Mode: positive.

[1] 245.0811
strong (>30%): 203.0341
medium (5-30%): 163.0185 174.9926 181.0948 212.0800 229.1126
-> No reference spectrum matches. Ranked ion formulas (unconfirmed): C14H13O4+ 0.76. The first would be C14H12O4 as [M+H]+. Neutral losses: C3H6 to 203.0341. RT = 0.8 min

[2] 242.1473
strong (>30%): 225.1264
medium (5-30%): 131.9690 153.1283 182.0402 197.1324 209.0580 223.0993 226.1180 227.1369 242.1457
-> Tentative composition C11H20N3O3+. This scan alone may not settle the call. Some main peaks are unassigned, so the spectrum may be mixed. RT = 1.8 min

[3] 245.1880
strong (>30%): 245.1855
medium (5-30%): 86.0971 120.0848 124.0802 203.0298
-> Tentative composition C12H25N2O3+. This scan alone may not settle the call. RT = 2.1 min

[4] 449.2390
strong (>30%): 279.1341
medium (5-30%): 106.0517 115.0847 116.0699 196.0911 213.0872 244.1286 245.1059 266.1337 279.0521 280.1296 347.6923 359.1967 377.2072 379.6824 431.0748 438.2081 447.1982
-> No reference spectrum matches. No formula scored well. Small ions: 116.0699 C5H10NO2+, 115.0847 C5H11N2O+. RT = 2.3 min

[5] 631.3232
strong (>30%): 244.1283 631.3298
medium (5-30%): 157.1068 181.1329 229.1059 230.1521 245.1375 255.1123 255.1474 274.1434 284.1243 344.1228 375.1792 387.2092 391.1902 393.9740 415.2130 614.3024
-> C30H44N7O8+; most likely C30H43N7O8 as [M+H]+. No structure assigned. Class: Polypeptides. What was isolated is the M+1 isotope of that ion. RT = 2.4 min

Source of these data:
Species: Staphylococcus aureus
Instrument: maXis
Extract: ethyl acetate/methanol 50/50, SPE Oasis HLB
Clinical group: atopic dermatitis
Material: bacterial isolate extract
Project: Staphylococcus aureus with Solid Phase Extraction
